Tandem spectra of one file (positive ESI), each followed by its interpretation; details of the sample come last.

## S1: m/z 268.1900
  (55.0184 0.102) "C3H3O+"
  (67.0547 0.059) "C5H7+"
  (69.0704 0.075) "C5H9+ (loss of C10H17NO3)"
  (83.0860 0.061) "C6H11+ (loss of C9H15NO3)"
  (84.0813 0.052) "C5H10N+ (loss of C10H16O3)"
  (96.0444 0.155) "C5H6NO+ (loss of C10H20O2)"
  (97.1019 0.070) "C7H13+ (loss of C8H13NO3)"
  (111.0804 0.225) "C7H11O+ (loss of C8H15NO2)"
  (138.0915 0.088) "C8H12NO+ (loss of C7H14O2)"
  (149.0957 0.045) "C10H13O+ (loss of C5H13NO2)"
  (178.0745 0.059)
  (222.1862 0.719) "C14H24NO+ (loss of CH2O2)"
  (268.1914 1.000) "C15H26NO3+ precursor"
Annotation: Likely formula C15H25NO3 ([M+H]+, ion C15H26NO3+). Class: Carboxylic acids and derivatives. Estimated probability 0.83. Eluted at 329 s.

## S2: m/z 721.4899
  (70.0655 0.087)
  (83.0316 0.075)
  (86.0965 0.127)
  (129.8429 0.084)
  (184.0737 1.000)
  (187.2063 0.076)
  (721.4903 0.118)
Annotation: Small ions: 86.0965 C5H12N+, 70.0655 C4H8N+. Eluted at 398 s.

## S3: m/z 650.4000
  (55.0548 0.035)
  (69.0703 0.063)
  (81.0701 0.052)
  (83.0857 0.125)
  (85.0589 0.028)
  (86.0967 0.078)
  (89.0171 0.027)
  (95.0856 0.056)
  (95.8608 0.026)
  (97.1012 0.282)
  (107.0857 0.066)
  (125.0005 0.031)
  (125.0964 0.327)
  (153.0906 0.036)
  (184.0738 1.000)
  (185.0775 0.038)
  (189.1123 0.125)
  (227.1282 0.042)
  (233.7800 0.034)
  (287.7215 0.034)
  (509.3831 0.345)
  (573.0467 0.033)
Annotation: Small ions: 125.0964 C8H13O+, 107.0857 C8H11+, 97.1012 C7H13+, 95.0856 C7H11+, 86.0967 C5H12N+, 83.0857 C6H11+, 81.0701 C6H9+, 69.0703 C5H9+. Eluted at 415 s.

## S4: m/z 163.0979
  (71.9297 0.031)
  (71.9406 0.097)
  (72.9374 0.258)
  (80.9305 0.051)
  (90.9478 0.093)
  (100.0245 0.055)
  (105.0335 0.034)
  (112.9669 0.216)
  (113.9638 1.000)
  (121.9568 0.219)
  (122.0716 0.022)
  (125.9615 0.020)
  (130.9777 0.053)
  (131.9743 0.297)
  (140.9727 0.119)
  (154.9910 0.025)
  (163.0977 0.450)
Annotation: Best ion formula, uncertain: C8H11N4+. This spectrum alone may not be enough to confirm it. Much of the strong signal is not assigned to this ion. Eluted at 453 s.

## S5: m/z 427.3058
  (57.0705 0.461) "C4H9+"
  (67.0547 0.156) "C5H7+"
  (69.0702 0.058) "C5H9+"
  (71.0859 0.357) "C5H11+"
  (81.0700 0.271) "C6H9+"
  (83.0858 0.182) "C6H11+"
  (85.1015 0.262) "C6H13+"
  (87.0443 1.000) "C4H7O2+"
  (95.0857 0.375) "C7H11+"
  (97.1014 0.180) "C7H13+"
  (109.1014 0.219) "C8H13+"
  (115.0393 0.539) "C5H7O3+"
  (123.1170 0.130) "C9H15+"
  (170.8070 0.029)
  (171.0659 0.126) "C8H11O4+"
  (184.0733 0.049)
  (189.0759 0.162) "C8H13O5+"
  (217.1702 0.031)
  (239.2373 0.047) "C16H31O+ (loss of C8H12O5)"
  (313.2732 0.266) "C19H37O3+ (loss of C5H6O3)"
  (391.9691 0.031)
  (427.3041 0.506) "C24H43O6+ precursor"
Annotation: Best ion formula, uncertain: C24H43O6+. Eluted at 472 s.

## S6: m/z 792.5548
  (57.0704 0.517) "C4H9+"
  (67.0546 0.388) "C5H7+"
  (69.0703 0.180) "C5H9+"
  (71.0859 0.405) "C5H11+"
  (79.0545 0.344) "C6H7+"
  (81.0701 0.440) "C6H9+"
  (83.0857 0.174) "C6H11+"
  (85.1013 0.283) "C6H13+"
  (91.0543 0.456) "C7H7+"
  (93.0700 0.337) "C7H9+"
  (95.0856 0.496) "C7H11+"
  (97.1013 0.158) "C7H13+"
  (105.0700 0.251) "C8H9+"
  (107.0856 0.142) "C8H11+"
  (109.1013 0.241) "C8H13+"
  (117.0700 0.208) "C9H9+"
  (119.0857 0.220) "C9H11+"
  (131.0857 0.296) "C10H11+"
  (145.1013 0.146) "C11H13+"
  (184.0735 1.000) "C5H15NO4P+"
  (185.0772 0.181)
  (651.5359 0.481) "C43H71O4+ (loss of C2H8NO4P)"
Annotation: Best ion formula, uncertain: C45H79NO8P+. Class: Glycerophospholipids. Estimated probability 0.85. Eluted at 488 s.

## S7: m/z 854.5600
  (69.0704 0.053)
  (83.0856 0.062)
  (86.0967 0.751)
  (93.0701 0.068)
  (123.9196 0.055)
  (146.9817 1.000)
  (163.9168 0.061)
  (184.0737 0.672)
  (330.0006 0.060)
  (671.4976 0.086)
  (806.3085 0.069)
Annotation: Small ions: 93.0701 C7H9+, 86.0967 C5H12N+, 83.0856 C6H11+, 69.0704 C5H9+. Eluted at 492 s.

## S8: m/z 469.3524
  (53.9424 0.044)
  (54.9152 0.052)
  (55.0548 0.144) "C4H7+"
  (57.0704 0.126) "C4H9+"
  (69.0703 0.126) "C5H9+"
  (71.0860 0.121) "C5H11+"
  (81.0701 0.092) "C6H9+"
  (83.0858 1.000) "C6H11+"
  (85.1013 0.068) "C6H13+"
  (95.0857 0.341) "C7H11+"
  (102.0308 0.059)
  (109.1013 0.087) "C8H13+"
  (111.0805 0.428) "C7H11O+"
  (140.8161 0.069)
  (146.0434 0.066)
  (157.0866 0.159) "C8H13O3+"
  (175.0967 0.294) "C8H15O4+"
  (184.9275 0.070)
  (469.3514 0.437) "C27H49O6+ precursor"
Annotation: Best ion formula, uncertain: C27H49O6+. Estimated probability 0.88. Eluted at 495 s.

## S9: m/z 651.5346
  (55.0547 0.133) "C4H7+"
  (57.0705 0.915) "C4H9+"
  (67.0547 0.635) "C5H7+"
  (69.0704 0.169) "C5H9+"
  (71.0859 0.700) "C5H11+"
  (79.0546 0.533) "C6H7+"
  (81.0701 0.668) "C6H9+"
  (83.0859 0.282) "C6H11+"
  (85.1014 0.450) "C6H13+"
  (91.0542 0.776) "C7H7+"
  (93.0701 0.572) "C7H9+"
  (95.0856 1.000) "C7H11+"
  (97.1014 0.135) "C7H13+"
  (105.0700 0.402) "C8H9+"
  (107.0860 0.121) "C8H11+"
  (109.1012 0.179) "C8H13+"
  (119.0859 0.364) "C9H11+"
  (129.0702 0.122) "C10H9+"
  (131.0857 0.384) "C10H11+"
  (133.1015 0.100) "C10H13+"
  (145.1011 0.170) "C11H13+"
  (651.5406 0.146) "C43H71O4+ precursor"
Annotation: Best ion formula, uncertain: C43H71O4+. Eluted at 505 s.

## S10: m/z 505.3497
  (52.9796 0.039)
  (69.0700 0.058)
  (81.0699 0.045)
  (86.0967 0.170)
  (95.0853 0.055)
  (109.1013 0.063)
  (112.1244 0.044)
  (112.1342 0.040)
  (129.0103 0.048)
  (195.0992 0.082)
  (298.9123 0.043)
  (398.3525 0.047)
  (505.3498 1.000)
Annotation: Small ions: 109.1013 C8H13+, 95.0853 C7H11+, 86.0967 C5H12N+, 81.0699 C6H9+, 69.0700 C5H9+. Commonly read as 86.0967 (leucine or isoleucine immonium), though other structures fit. Eluted at 507 s.

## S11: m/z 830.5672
  (71.0729 0.052)
  (86.0965 0.560) "C5H12N+"
  (91.0543 0.064) "C7H7+"
  (95.0857 0.061) "C7H11+"
  (106.8922 0.039)
  (109.1018 0.074) "C8H13+"
  (146.9818 1.000) "C2H5NaO4P+"
  (184.0734 0.214)
  (254.9888 0.047)
  (263.9496 0.047)
  (647.4968 0.088)
Annotation: Likely formula C46H82NO8P ([M+Na]+, ion C46H82NNaO8P+). Class: Glycerophospholipids. Estimated probability 0.88. Eluted at 543 s.

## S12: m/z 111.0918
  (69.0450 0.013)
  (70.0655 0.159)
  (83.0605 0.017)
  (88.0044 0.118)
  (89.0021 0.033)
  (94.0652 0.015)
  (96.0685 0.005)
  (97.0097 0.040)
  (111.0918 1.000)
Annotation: The ion is C6H11N2+. Eluted at 701 s.

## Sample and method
Species: Mus musculus
Acquired on: Q Exactive
Preparation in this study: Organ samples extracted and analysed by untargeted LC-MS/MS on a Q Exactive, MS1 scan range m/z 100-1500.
Sex: female
Study: ABX 3D Mouse Plates 22-28
